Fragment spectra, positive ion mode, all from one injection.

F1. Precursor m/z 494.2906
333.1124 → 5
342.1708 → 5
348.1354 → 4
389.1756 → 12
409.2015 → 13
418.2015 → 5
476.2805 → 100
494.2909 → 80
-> Ion formula probably C30H40NO5+. It comes off at 774 s.
Fragment ions: 494.2909 = C30H40NO5+ precursor; 476.2805 = C30H38NO4+ loss of H2O; 409.2015 = C25H29O5+ loss of C5H11N; 342.1708 = C20H24NO4+ loss of C10H16O

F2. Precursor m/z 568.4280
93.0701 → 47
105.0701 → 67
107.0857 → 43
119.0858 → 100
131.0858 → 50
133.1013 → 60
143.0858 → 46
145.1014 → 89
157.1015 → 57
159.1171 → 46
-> Tentative formulas, best first: C36H59NO2P+ 0.14. Small ions: 159.1171 C12H15+, 157.1015 C12H13+, 145.1014 C11H13+, 143.0858 C11H11+, 133.1013 C10H13+, 131.0858 C10H11+, 119.0858 C9H11+, 107.0857 C8H11+, 105.0701 C8H9+, 93.0701 C7H9+. It comes off at 775 s.

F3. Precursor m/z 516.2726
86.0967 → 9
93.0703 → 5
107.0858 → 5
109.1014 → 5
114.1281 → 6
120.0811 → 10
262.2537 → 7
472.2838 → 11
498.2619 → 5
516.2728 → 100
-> Ion formula probably C27H43KNO6+. It comes off at 789 s.
Fragment ions: 516.2728 = C27H43KNO6+ precursor; 498.2619 = C27H41KNO5+ loss of H2O; 472.2838 = C26H43KNO4+ loss of CO2; 262.2537 = C18H32N+; 120.0811 = C8H10N+; 114.1281 = C7H16N+; 109.1014 = C8H13+; 107.0858 = C8H11+; 93.0703 = C7H9+; 86.0967 = C5H12N+

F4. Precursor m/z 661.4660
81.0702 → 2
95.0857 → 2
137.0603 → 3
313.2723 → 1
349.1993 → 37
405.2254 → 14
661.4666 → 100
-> [M+Na]+ of C37H66O8; a weak lead is CCCCCC(O)C=CC1C(O)CC(O)C1CC=CCC(=O)OC(CO)COC(=O)CCCCCCCCCCCCC(C)C or something close to it. It comes off at 792 s.
Structure candidates for C37H66O8 [M+Na]+, most likely first: CCCCCC(O)C=CC1C(O)CC(O)C1CC=CCC(=O)OCC(O)COC(=O)CCCCCCCCCCCCC(C)C (0.16); CCCCCCCCCCCCCCCC(=O)OCC(O)COC(=O)CC=CCC1C(O)CC(O)C1C=CC(O)CCCCC (0.09); CCCCCC(O)C=CC1C(O)CC(O)C1CC=CCC(=O)OC(CO)COC(=O)CCCCCCCCCCCCC(C)C (0.03); CCCCCCCCCCCCCCCC(=O)OCC(CO)OC(=O)CC=CCC1C(O)CC(O)C1C=CC(O)CCCCC (0.03); not listed (0.69)
Fragment ions: 661.4666 = C37H66NaO8+ precursor; 405.2254 = C21H34NaO6+; 349.1993 = C18H30NaO5+; 137.0603 = C8H9O2+; 95.0857 = C7H11+; 81.0702 = C6H9+

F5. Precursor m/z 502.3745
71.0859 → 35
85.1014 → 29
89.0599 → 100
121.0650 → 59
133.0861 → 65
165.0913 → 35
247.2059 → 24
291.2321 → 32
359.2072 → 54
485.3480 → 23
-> [M+NH4]+ of C27H48O7; a weak lead is CCCCCCCCCc1ccc(OCCOCCOCCOCCOCCOCCO)cc1 or something close to it. It comes off at 776 s.
Structure candidates for C27H48O7 [M+NH4]+, most likely first: CCCCCCC(C)(C)c1ccc(OCCOCCOCCOCCOCCOCCO)cc1 (0.21); CCCCCCCCCc1ccc(OCCOCCOCCOCCOCCOCCO)cc1 (0.14); not listed (0.65)
Fragment ions: 485.3480 = C27H49O7+ loss of NH3; 359.2072 = C18H31O7+ loss of C9H21N; 247.2059 = C17H27O+; 165.0913 = C10H13O2+; 121.0650 = C8H9O+; 85.1014 = C6H13+; 71.0859 = C5H11+

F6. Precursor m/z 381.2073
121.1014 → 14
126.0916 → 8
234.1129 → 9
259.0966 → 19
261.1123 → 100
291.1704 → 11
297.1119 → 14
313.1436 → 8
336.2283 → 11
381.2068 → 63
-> Small ions: 126.0916 C7H12NO+, 121.1014 C9H13+. It comes off at 775 s.

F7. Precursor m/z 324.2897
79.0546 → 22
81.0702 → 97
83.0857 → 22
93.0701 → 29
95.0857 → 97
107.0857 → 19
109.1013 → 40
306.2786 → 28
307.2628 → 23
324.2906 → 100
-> C20H38NO2+; most likely C20H37NO2 as [M+H]+. No structure assigned. It comes off at 791 s.
Fragment ions: 324.2906 = C20H38NO2+ precursor; 307.2628 = C20H35O2+ loss of NH3; 306.2786 = C20H36NO+ loss of H2O; 109.1013 = C8H13+; 107.0857 = C8H11+; 95.0857 = C7H11+; 93.0701 = C7H9+; 83.0857 = C6H11+; 81.0702 = C6H9+; 79.0546 = C6H7+

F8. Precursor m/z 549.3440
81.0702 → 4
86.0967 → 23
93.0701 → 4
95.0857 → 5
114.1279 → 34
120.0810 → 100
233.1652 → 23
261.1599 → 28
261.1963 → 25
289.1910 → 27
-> C32H45N4O4+; most likely C32H44N4O4 as [M+H]+. No structure assigned. It comes off at 777 s.
Fragment ions: 289.1910 = C17H25N2O2+; 261.1963 = C16H25N2O+; 261.1599 = C15H21N2O2+; 233.1652 = C14H21N2O+; 120.0810 = C8H10N+; 114.1279 = C7H16N+; 95.0857 = C7H11+; 93.0701 = C7H9+; 86.0967 = C5H12N+; 81.0702 = C6H9+

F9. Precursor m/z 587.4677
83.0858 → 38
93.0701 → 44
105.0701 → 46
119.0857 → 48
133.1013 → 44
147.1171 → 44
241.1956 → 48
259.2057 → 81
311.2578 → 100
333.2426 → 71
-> Ion formula probably C37H63O5+. It comes off at 776 s.
Fragment ions: 333.2426 = C21H33O3+; 311.2578 = C19H35O3+; 259.2057 = C18H27O+; 241.1956 = C18H25+; 147.1171 = C11H15+; 133.1013 = C10H13+; 119.0857 = C9H11+; 105.0701 = C8H9+; 93.0701 = C7H9+; 83.0858 = C6H11+

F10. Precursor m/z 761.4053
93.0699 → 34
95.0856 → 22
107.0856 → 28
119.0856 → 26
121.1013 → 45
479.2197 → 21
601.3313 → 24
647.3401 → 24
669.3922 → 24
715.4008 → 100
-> Neutral losses: CH2O2 to 715.4008. Small ions: 121.1013 C9H13+, 119.0856 C9H11+, 107.0856 C8H11+, 95.0856 C7H11+, 93.0699 C7H9+. It comes off at 795 s.

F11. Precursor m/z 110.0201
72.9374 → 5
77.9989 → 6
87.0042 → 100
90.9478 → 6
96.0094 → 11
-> Reads as magnesium adduct ion (MgC2H4N3O+). It comes off at 782 s.

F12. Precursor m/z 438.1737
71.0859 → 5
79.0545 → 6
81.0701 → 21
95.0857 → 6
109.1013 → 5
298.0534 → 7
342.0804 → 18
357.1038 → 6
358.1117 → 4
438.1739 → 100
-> Tentative formulas, best first: C25H28NO4S+ 0.61; C19H29NNaO9+ 0.27; C28H25ClN3+ 0.10. If right, neutral C25H27NO4S, [M+H]+. If C25H28NO4S+: assigned ions: 358.1117 C19H20NO4S+, 342.0804 C18H16NO4S+, 298.0534 C16H12NO3S+, 109.1013 C8H13+, 95.0857 C7H11+, 81.0701 C6H9+, 79.0545 C6H7+, 71.0859 C5H11+. It comes off at 787 s.

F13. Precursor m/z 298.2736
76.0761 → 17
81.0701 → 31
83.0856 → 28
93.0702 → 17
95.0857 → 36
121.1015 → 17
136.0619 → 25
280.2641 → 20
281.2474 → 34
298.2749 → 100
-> A weak lead: NAE 16:1, C18H35NO2, [M+H]+. It comes off at 778 s.
Fragment ions: 298.2749 = C18H36NO2+ precursor; 281.2474 = C18H33O2+ loss of NH3; 280.2641 = C18H34NO+ loss of H2O; 121.1015 = C9H13+ loss of C9H23NO2; 95.0857 = C7H11+; 93.0702 = C7H9+; 83.0856 = C6H11+; 81.0701 = C6H9+; 76.0761 = C3H10NO+

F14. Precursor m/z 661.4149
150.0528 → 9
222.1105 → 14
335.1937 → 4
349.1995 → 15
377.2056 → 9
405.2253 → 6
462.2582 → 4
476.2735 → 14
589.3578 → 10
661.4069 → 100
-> Unknown. It comes off at 796 s.

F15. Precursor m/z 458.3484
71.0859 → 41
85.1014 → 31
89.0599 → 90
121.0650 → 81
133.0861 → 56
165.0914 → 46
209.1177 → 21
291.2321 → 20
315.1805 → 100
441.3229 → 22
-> [M+NH4]+ of C25H44O6; a weak lead is CCCCCCCCCc1ccc(OCCOCCOCCOCCOCCO)cc1 or something close to it. Class: Benzene and substituted derivatives. It comes off at 779 s.
Structure candidates for C25H44O6 [M+NH4]+, most likely first: CCCCCCC(C)(C)c1ccc(OCCOCCOCCOCCOCCO)cc1 (0.28); CCCCCCCCCc1ccc(OCCOCCOCCOCCOCCO)cc1 (0.14); not listed (0.58)
Fragment ions: 441.3229 = C25H45O6+ loss of NH3; 315.1805 = C16H27O6+ loss of C9H21N; 209.1177 = C12H17O3+; 165.0914 = C10H13O2+; 121.0650 = C8H9O+; 85.1014 = C6H13+; 71.0859 = C5H11+

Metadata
Organism or sample type: Solanum lycopersicum
MS platform: Q Exactive
This injection: method: Scherzo column, positive ESI, Q Exactive; extract: moist swab (50% ethanol); material: Surface
Dataset: Tomato Endophyte Positive Mode
Tags: Tomato, Endophyte
